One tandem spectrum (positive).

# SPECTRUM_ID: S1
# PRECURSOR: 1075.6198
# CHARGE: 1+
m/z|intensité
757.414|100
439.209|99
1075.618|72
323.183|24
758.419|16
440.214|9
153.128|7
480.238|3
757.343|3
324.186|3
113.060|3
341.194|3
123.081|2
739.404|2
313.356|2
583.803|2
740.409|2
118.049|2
Tentatively 2,2'-Dimethylelaiophylin, CCC1C(C)OC(O)(C(C)C(O)C(C)C2OC(=O)C(C)=CC=CC(C)C(C(C)C(O)C(C)C3(O)CC(OC4CC(O)C(O)C(C)O4)C(CC)C(C)O3)OC(=O)C(C)=CC=CC2C)CC1OC1CC(O)C(O)C(C)O1 or a related isomer (C56H92O18, [M+Na]+). Likely class: Macrolides and analogues. (p = 0.51). Observed at 7.0 min.
Assigned peaks: 153.128 = C10H17O+; 323.183 = C16H28NaO5+; 439.209 = C24H32NaO6+; 1075.618 = precursor
Chance of each structure for C56H92O18 [M+Na]+: 38% 2,2'-Dimethylelaiophylin, CCC1C(C)OC(O)(C(C)C(O)C(C)C2OC(=O)C(C)=CC=CC(C)C(C(C)C(O)C(C)C3(O)CC(OC4CC(O)C(O)C(C)O4)C(CC)C(C)O3)OC(=O)C(C)=CC=CC2C)CC1OC1CC(O)C(O)C(C)O1; 62% not listed

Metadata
Organism: Streptomyces sp.
Instrument: Q Exactive
Study design: Culture extracts of about 100 Streptomyces strains grown on ISP-2 agar medium were profiled by untargeted LC-MS/MS to expand public MS/MS data on actinomycete natural products. The design is a survey of many strains, with no treatment comparison.
Time: 14 days
Method: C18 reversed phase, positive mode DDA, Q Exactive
Medium: ISP-2 agar
Material: culture extract
Extract: methanol
Project: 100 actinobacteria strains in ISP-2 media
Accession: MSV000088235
